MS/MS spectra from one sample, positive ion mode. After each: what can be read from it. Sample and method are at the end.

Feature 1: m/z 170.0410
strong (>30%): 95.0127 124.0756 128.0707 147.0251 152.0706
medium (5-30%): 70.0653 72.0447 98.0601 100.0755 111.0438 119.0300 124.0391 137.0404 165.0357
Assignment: Small ions: 98.0601 C5H8NO+, 95.0127 C5H3O2+, 72.0447 C3H6NO+, 70.0653 C4H8N+. Commonly read as 70.0653 (proline immonium), though other structures fit. Retention time: 201 s.

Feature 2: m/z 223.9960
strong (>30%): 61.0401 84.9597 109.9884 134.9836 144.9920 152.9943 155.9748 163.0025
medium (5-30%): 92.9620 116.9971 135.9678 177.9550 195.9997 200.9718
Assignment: Probably not a sample metabolite as such: calcium adduct ion, CaC6H9O5Na+. Estimated probability 0.55. Retention time: 14 s.

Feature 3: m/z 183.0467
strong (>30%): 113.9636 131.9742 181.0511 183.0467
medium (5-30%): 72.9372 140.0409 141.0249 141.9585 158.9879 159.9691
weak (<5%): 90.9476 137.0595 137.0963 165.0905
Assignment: Probably not a sample metabolite as such: iron adduct ion, FeC8H15O+. Estimated probability 0.73. Retention time: 150 s.

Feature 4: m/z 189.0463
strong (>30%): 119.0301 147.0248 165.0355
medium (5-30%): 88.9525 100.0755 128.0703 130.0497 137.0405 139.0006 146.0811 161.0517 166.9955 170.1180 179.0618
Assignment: Losses from the precursor: CO to 161.0517. Small ions: 130.0497 C5H8NO3+. Retention time: 225 s.

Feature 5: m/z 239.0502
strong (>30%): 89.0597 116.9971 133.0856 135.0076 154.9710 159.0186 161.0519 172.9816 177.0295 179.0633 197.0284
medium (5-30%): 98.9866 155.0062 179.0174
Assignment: No annotation. Retention time: 279 s.

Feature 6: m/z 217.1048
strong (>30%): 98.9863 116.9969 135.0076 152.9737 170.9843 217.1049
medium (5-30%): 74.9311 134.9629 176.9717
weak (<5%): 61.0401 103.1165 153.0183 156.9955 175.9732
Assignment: Likely inorganic or metal-containing ion. This scan alone may not settle the call. Estimated probability 0.78. Retention time: 241 s.

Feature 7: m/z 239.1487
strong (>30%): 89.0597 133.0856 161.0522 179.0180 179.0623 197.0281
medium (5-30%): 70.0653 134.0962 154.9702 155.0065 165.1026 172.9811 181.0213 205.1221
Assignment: Ion C10H23O6+, likely [M+H]+ of C10H22O6; structure open. Some main peaks are unassigned, so the spectrum may be mixed. Retention time: 244 s.

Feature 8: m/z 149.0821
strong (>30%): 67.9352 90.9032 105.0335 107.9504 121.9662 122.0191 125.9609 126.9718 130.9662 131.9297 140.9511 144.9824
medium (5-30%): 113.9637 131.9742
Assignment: Unknown. Retention time: 2 s.

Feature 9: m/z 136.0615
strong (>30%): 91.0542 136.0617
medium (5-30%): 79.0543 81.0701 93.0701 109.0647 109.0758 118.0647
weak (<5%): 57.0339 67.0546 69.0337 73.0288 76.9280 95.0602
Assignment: Ion formula probably C5H6N5+. Retention time: 231 s.

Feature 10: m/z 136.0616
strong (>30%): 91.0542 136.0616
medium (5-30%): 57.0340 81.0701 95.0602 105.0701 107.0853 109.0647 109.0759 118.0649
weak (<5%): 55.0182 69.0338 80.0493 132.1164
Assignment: Ion formula probably C5H6N5+. This spectrum alone may not be enough to confirm it. Retention time: 271 s.

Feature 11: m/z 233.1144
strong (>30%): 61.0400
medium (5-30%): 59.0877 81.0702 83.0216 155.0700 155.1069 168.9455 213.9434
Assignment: Small ions: 155.1069 C9H15O2+, 81.0702 C6H9+. Retention time: 85 s.

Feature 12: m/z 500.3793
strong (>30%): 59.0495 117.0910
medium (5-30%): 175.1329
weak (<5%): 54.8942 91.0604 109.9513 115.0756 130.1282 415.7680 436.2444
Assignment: Likely PPG (8), CC(O)COC(C)COC(C)COC(C)COC(C)COC(C)COC(C)COC(C)CO (C24H50O9, [M+NH4]+). Likely class: Organooxygen compounds. Estimated probability 0.71. Retention time: 270 s.
Peak formulas, by exact mass: 59.0495 = C3H7O+ | 115.0756 = C6H11O2+ | 117.0910 = C6H13O2+ | 175.1329 = C9H19O3+
Structure candidates for C24H50O9 [M+NH4]+, most likely first: PPG (8), CC(O)COC(C)COC(C)COC(C)COC(C)COC(C)COC(C)COC(C)CO 71% | CC(O)COC(C)COC(C)COC(C)COCC(C)OCC(C)OCC(C)OCC(C)O 6% | none of these 23%

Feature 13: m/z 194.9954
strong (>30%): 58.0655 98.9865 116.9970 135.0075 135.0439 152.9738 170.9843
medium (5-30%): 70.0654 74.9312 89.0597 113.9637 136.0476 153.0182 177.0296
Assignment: Probably not a sample metabolite as such: calcium adduct ion, CaC2H8N4O2Cl+. Estimated probability 0.63. Retention time: 249 s.

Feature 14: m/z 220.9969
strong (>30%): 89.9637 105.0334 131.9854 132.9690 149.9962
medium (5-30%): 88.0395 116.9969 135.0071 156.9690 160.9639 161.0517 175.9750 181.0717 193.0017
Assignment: Losses from the precursor: CO to 193.0017, CH3NO to 175.9750. Small ions: 88.0395 C3H6NO2+. Retention time: 267 s.

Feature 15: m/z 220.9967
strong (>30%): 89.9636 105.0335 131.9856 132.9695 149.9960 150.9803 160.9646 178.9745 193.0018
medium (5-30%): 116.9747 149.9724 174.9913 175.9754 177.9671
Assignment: Losses from the precursor: CO to 193.0018, CH3NO to 175.9754, CH2O2 to 174.9913. Retention time: 204 s.

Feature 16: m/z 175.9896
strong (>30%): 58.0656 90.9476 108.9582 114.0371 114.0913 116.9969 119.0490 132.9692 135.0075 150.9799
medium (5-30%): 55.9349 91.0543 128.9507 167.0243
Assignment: Probably not a sample metabolite as such: iron adduct ion, FeC6H9ONa+. Estimated probability 0.97. Retention time: 193 s.

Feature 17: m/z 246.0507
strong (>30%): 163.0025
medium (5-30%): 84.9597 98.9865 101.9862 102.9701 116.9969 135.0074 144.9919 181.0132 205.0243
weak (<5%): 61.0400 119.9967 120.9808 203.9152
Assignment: Formula candidates: C11H8N3O4+, score 0.11. Retention time: 145 s.

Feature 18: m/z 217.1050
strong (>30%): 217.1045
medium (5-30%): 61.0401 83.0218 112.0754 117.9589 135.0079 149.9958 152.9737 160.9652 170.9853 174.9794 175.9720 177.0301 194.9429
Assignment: Unassigned. Retention time: 50 s.

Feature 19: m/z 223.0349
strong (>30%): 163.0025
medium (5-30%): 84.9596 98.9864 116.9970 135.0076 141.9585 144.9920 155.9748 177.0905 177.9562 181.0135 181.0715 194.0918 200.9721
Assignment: Formula candidates: C9H7N2O5+, score 0.12. Retention time: 212 s.

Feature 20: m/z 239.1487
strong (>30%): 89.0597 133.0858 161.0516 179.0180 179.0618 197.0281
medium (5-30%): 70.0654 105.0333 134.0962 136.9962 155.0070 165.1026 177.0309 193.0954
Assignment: Small ions: 165.1026 C9H13N2O+, 134.0962 C9H12N+, 133.0858 C6H13O3+, 89.0597 C4H9O2+, 70.0654 C4H8N+. Commonly read as 133.0858 (polyethylene glycol unit), 89.0597 (polyethylene glycol unit), though other structures fit. Retention time: 183 s.

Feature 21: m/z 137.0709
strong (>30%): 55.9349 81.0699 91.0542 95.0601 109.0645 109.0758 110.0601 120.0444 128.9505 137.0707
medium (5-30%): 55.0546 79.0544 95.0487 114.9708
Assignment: The ion is C7H9N2O+. Retention time: 163 s.

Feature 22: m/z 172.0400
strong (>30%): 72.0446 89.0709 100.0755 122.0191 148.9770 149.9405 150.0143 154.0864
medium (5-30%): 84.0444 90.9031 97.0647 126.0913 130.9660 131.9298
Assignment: Small ions: 97.0647 C6H9O+. Retention time: 249 s.

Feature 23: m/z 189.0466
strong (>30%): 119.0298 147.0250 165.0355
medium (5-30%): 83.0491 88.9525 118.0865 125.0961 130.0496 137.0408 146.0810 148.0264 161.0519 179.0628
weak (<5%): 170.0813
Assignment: Losses from the precursor: CO to 161.0519. Small ions: 130.0496 C5H8NO3+. Retention time: 164 s.

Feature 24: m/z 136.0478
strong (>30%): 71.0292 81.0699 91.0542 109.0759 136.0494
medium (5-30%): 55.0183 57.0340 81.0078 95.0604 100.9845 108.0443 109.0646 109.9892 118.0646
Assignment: Small ions: 81.0699 C6H9+, 57.0340 C3H5O+, 55.0183 C3H3O+. Retention time: 290 s.

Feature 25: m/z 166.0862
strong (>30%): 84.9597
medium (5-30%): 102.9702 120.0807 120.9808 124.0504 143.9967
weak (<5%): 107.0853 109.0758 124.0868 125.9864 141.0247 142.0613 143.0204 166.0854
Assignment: The ion is C9H12NO2+. Some main peaks are unassigned, so the spectrum may be mixed. Retention time: 200 s.

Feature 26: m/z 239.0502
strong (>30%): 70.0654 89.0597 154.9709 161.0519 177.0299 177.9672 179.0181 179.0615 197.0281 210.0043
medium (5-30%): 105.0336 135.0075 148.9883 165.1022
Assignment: Small ions: 70.0654 C4H8N+. Commonly read as 70.0654 (proline immonium), though other structures fit. Retention time: 130 s.

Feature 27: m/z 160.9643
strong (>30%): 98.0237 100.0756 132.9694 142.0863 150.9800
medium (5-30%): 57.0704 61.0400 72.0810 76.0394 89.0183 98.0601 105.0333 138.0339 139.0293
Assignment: Losses from the precursor: CO to 132.9694. Retention time: 266 s.

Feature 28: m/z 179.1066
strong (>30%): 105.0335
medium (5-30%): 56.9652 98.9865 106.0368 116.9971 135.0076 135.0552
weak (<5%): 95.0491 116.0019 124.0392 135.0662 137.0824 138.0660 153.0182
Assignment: Ion formula probably C11H15O2+. May be an in-source fragment. Estimated probability 0.77. Retention time: 298 s.
Peak formulas, by exact mass: 95.0491 = C6H7O+ | 105.0335 = C7H5O+

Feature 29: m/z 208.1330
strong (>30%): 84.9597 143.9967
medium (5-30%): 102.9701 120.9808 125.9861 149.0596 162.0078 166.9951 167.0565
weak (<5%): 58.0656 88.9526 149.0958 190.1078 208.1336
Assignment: Ion formula probably C12H18NO2+. Some main peaks are unassigned, so the spectrum may be mixed. Retention time: 223 s.

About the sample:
Instrument: Q Exactive
Method: C18 RP-UHPLC positive mode, Q Exactive
Run type: blank
Dataset: SEED Grants - - Urine
